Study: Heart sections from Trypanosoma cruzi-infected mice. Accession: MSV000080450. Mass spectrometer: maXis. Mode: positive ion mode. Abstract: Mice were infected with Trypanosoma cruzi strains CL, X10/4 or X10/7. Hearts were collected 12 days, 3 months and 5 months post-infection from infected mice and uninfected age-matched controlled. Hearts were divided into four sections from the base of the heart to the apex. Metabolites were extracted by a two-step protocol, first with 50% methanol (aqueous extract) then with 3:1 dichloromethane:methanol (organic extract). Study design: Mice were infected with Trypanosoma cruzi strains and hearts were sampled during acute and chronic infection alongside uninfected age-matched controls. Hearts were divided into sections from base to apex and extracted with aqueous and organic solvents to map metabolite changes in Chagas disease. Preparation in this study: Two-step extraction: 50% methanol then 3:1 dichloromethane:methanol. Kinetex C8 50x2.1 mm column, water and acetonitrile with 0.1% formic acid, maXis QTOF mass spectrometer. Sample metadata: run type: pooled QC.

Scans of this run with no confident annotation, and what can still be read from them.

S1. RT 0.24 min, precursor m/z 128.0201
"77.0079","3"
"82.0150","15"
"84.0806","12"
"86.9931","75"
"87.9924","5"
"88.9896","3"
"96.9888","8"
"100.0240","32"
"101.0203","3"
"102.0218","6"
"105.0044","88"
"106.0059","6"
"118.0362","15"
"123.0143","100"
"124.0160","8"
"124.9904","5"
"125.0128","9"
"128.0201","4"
Probably not a sample metabolite as such: magnesium adduct ion, MgC3H6NO3+. (p = 0.66)

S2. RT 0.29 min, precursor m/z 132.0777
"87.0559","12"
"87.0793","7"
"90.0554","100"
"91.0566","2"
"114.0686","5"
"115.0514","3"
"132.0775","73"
[M+H]+ of C4H9N3O2, probably Creatine, CN(CC(=O)O)C(=N)N. (p = 0.86).
Chance of each structure for C4H9N3O2 [M+H]+: Creatine, CN(CC(=O)O)C(=N)N: 86%; something else: 14%
Peak assignments: 132.0775 C4H10N3O2+ (precursor); 90.0554 C3H8NO2+ (CH2N2 lost); 87.0559 C3H7N2O+ (CH3NO lost)

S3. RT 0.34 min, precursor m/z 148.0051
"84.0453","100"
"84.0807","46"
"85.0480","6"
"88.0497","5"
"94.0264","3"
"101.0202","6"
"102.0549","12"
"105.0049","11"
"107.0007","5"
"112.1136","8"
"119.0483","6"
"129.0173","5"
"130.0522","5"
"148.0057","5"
Best ion formula, uncertain: C2H7NNaO3S+. This ion alone may not settle the call. Much of the strong signal is not assigned to this ion.

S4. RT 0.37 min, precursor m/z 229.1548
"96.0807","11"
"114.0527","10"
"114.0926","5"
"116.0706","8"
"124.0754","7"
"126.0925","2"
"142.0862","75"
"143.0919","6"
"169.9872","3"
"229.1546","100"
[M]+ of C11H21N2O3; best candidate, uncertain: Tmap, CC(C(=O)N1CCCC1C(=O)[O-])[N+](C)(C)C. (p = 0.69).
Chance of each structure: Tmap, CC(C(=O)N1CCCC1C(=O)[O-])[N+](C)(C)C as [M]+: 69%; C[N+](C)(C)CCC(=O)N1CCCC1C(=O)O as [M]+ (in silico): 3%; something else: 28%
Peak assignments: 229.1546 C11H21N2O3+ (precursor); 142.0862 C7H12NO2+ (C4H9NO lost); 124.0754 C7H10NO+; 116.0706 C5H10NO2+; 114.0926 C6H12NO+; 96.0807 C6H10N+

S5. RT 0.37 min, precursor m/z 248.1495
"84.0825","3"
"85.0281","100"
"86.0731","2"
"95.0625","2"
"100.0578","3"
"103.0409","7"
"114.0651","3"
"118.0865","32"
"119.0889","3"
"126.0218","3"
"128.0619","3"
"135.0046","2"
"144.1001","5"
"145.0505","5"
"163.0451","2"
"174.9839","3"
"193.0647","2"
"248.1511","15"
Tentatively the lipid CAR 4:0;O (C11H21NO5, [M+H]+). (p = 0.56).
Peak assignments: 248.1511 C11H22NO5+ (precursor); 145.0505 C6H9O4+; 118.0865 C5H12NO2+; 85.0281 C4H5O2+

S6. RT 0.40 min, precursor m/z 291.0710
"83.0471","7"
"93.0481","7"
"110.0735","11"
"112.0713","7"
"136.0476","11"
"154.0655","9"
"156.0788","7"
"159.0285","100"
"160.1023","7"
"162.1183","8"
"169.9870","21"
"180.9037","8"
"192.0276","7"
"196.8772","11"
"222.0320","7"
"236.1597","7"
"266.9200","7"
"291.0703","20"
[M+Na]+ of C10H12N4O5; best candidate, uncertain: Inosine, O=c1nc[nH]c2c1ncn2C1OC(CO)C(O)C1O. Likely class: Purine nucleosides. This scan alone may not settle the call. (p = 0.69).
Chance of each structure for C10H12N4O5 [M+Na]+: Inosine, O=c1nc[nH]c2c1ncn2C1OC(CO)C(O)C1O: 69%; Allopurinol riboside, OCC1OC(n2ncc3c(O)ncnc32)C(O)C1O: 4%; something else: 27%
Peak assignments: 291.0703 C10H12N4NaO5+ (precursor); 192.0276 C7H7NNaO4+ (C3H5N3O lost); 159.0285 C5H4N4NaO+; 156.0788 C9H11NNa+; 136.0476 C4H7N3NaO+; 83.0471 C3H8NaO+

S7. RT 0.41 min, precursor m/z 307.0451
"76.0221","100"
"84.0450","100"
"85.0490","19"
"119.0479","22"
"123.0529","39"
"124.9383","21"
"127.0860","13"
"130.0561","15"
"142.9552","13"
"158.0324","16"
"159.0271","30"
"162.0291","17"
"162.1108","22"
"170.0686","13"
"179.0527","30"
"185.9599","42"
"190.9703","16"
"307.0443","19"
Low-mass fragments fit 84.0450 C4H6NO+. Often a marker: 84.0450 (glutamate or glutamine fragment); isomers are possible.

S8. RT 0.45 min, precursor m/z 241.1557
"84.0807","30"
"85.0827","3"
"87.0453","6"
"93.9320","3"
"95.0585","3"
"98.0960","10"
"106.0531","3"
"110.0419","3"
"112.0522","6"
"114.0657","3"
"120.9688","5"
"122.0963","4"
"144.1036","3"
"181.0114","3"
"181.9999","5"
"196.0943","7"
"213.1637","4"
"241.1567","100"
C12H21N2O3+; most likely C12H20N2O3 as [M+H]+. No structure assigned. (p = 0.77).
Peak assignments: 241.1567 C12H21N2O3+ (precursor); 144.1036 C7H14NO2+ (C5H7NO lost); 122.0963 C8H12N+; 98.0960 C6H12N+; 87.0453 C4H7O2+; 84.0807 C5H10N+

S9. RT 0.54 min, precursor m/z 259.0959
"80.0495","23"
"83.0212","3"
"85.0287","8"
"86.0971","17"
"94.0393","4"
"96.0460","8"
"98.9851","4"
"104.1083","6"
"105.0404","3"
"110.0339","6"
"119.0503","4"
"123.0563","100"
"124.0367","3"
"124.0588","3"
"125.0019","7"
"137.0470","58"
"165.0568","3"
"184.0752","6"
Low-mass fragments fit 110.0339 C4H4N3O+, 104.1083 C5H14NO+, 96.0460 C5H6NO+, 86.0971 C5H12N+, 85.0287 C4H5O2+, 80.0495 C5H6N+.

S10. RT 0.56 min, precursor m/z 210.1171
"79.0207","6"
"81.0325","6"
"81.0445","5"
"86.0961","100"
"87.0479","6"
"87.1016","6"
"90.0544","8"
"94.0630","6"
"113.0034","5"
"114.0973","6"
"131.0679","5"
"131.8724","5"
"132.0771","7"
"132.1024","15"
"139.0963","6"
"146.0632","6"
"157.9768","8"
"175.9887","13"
Candidate ion formulas, none certain: C8H20NO3S+ (score 0.32, explains 45%). Low-mass fragments fit 90.0544 C3H8NO2+, 86.0961 C5H12N+. Often a marker: 86.0961 (leucine or isoleucine immonium); isomers are possible.

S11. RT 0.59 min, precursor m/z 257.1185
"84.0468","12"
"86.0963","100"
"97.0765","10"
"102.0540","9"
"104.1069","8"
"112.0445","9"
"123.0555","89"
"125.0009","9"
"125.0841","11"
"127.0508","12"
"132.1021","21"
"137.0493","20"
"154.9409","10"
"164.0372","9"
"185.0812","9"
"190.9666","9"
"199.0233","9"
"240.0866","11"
Low-mass fragments fit 104.1069 C5H14NO+, 97.0765 C5H9N2+, 86.0963 C5H12N+. Often a marker: 86.0963 (leucine or isoleucine immonium); isomers are possible.

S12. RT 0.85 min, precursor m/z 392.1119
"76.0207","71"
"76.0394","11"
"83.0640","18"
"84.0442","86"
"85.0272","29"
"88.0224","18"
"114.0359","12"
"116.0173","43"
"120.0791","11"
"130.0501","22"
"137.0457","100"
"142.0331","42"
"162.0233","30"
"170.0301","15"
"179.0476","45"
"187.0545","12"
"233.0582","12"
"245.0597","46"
Low-mass fragments fit 130.0501 C5H8NO3+, 76.0394 C2H6NO2+.

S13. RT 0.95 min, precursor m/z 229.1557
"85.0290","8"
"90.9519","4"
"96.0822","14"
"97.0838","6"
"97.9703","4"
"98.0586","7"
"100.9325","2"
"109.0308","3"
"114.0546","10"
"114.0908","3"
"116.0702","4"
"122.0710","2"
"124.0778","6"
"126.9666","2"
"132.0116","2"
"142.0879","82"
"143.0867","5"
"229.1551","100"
[M]+ of C11H21N2O3; best candidate, uncertain: Tmap, CC(C(=O)N1CCCC1C(=O)[O-])[N+](C)(C)C. (p = 0.65).
Chance of each structure: Tmap, CC(C(=O)N1CCCC1C(=O)[O-])[N+](C)(C)C as [M]+: 65%; C[N+](C)(C)CCC(=O)N1CCCC1C(=O)O as [M]+ (in silico): 3%; something else: 32%
Peak assignments: 229.1551 C11H21N2O3+ (precursor); 142.0879 C7H12NO2+ (C4H9NO lost); 116.0702 C5H10NO2+; 114.0908 C6H12NO+; 114.0546 C5H8NO2+; 96.0822 C6H10N+; 85.0290 C4H5O2+

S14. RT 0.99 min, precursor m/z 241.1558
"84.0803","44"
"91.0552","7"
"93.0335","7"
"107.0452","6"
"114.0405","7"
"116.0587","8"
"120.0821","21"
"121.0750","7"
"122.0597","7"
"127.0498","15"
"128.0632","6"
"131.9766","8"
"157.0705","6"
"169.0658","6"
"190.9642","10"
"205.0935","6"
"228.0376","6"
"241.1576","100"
Low-mass fragments fit 120.0821 C8H10N+, 91.0552 C7H7+, 84.0803 C5H10N+. Often a marker: 120.0821 (phenylalanine immonium), 84.0803 (lysine or pipecolate immonium); isomers are possible.

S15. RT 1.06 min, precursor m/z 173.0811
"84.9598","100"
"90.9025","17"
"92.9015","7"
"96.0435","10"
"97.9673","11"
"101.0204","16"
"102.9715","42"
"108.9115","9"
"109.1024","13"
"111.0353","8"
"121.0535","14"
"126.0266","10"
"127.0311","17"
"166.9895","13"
Reads as inorganic or metal-containing ion. This scan alone may not settle the call. (p = 0.78)

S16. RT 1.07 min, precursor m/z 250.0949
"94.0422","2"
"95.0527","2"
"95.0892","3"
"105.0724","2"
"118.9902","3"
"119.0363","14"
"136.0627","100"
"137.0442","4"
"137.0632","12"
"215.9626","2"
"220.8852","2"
C10H12N5O3+; most likely C10H11N5O3 as [M+H]+. No structure assigned. This scan alone may not settle the call. (p = 0.84).
Peak assignments: 136.0627 C5H6N5+; 119.0363 C5H3N4+

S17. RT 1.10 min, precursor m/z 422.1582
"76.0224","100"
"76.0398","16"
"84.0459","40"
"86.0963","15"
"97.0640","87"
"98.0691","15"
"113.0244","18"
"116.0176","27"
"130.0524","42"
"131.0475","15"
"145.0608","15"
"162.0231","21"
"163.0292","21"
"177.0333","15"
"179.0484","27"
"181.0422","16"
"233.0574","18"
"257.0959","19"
Best ion formula, uncertain: C16H28N3O8S+. This scan alone may not settle the call. (p = 0.72).
Peak assignments: 257.0959 C11H17N2O3S+; 181.0422 C8H9N2OS+; 162.0231 C5H8NO3S+; 145.0608 C5H9N2O3+; 116.0176 C4H6NOS+; 113.0244 C5H5O3+; 97.0640 C6H9O+; 86.0963 C5H12N+; 84.0459 C4H6NO+; 76.0398 C2H6NO2+; 76.0224 C2H6NS+

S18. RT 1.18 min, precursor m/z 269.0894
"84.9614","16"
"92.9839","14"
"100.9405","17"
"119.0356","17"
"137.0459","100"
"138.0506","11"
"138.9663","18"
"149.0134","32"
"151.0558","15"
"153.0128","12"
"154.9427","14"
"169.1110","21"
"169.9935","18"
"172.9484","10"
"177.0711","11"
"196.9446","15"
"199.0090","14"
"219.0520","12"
C10H13N4O5+; most likely C10H12N4O5 as [M+H]+. No structure assigned. Much of the strong signal is not assigned to this ion.

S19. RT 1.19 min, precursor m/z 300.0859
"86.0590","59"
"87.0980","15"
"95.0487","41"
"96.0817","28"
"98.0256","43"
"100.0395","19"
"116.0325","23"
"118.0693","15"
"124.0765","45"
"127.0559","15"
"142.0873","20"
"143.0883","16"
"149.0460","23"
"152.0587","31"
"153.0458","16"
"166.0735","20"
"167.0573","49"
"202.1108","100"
C9H19NO8P+; most likely C9H18NO8P as [M+H]+. No structure assigned.

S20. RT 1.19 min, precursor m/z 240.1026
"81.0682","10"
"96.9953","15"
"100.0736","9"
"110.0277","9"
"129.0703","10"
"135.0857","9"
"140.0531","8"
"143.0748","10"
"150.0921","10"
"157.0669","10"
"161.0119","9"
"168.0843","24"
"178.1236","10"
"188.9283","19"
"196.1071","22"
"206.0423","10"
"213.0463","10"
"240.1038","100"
Best ion formula, uncertain: C15H14NO2+. This scan alone may not settle the call.

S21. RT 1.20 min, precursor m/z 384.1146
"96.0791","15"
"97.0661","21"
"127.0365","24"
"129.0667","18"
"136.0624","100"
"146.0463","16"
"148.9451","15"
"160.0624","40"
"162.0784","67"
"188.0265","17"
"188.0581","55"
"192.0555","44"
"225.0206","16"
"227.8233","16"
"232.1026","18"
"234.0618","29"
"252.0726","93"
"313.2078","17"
[M+H]+ of C14H17N5O8; best candidate, uncertain: S-N6-succinyladenosine, O=C(O)CC(Nc1ncnc2c1ncn2C1OC(CO)C(O)C1O)C(=O)O. (p = 0.52).
Chance of each structure for C14H17N5O8 [M+H]+: S-N6-succinyladenosine, O=C(O)CC(Nc1ncnc2c1ncn2C1OC(CO)C(O)C1O)C(=O)O: 52%; something else: 48%
Peak assignments: 232.1026 C7H14N5O4+; 188.0581 C8H6N5O+; 162.0784 C7H8N5+; 160.0624 C7H6N5+; 136.0624 C5H6N5+; 129.0667 C5H9N2O2+; 97.0661 C6H9O+

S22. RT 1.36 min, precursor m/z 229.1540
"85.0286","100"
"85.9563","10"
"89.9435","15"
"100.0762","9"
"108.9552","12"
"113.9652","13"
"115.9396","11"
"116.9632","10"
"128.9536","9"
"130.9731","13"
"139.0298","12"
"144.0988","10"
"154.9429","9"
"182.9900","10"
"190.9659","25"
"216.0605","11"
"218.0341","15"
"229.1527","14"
Low-mass fragments fit 85.0286 C4H5O2+.

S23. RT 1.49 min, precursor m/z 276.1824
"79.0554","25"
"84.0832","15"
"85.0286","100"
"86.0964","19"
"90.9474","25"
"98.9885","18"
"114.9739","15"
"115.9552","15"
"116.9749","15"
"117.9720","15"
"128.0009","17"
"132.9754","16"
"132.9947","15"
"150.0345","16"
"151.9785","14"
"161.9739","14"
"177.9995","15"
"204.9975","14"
Best ion formula, uncertain: C13H26NO5+. This scan alone may not settle the call. Much of the strong signal is not assigned to this ion.

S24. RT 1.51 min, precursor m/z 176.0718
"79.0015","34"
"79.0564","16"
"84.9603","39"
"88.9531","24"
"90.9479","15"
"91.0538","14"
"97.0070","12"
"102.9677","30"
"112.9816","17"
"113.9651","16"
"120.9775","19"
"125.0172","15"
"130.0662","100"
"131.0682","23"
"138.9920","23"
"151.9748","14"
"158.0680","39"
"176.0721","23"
C10H10NO2+; most likely C10H9NO2 as [M+H]+. No structure assigned. Much of the strong signal is not assigned to this ion.

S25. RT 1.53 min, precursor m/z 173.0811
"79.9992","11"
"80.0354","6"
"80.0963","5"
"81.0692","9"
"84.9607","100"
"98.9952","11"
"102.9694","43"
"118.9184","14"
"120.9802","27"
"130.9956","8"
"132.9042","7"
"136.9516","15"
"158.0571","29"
Reads as inorganic or metal-containing ion. (p = 0.80)
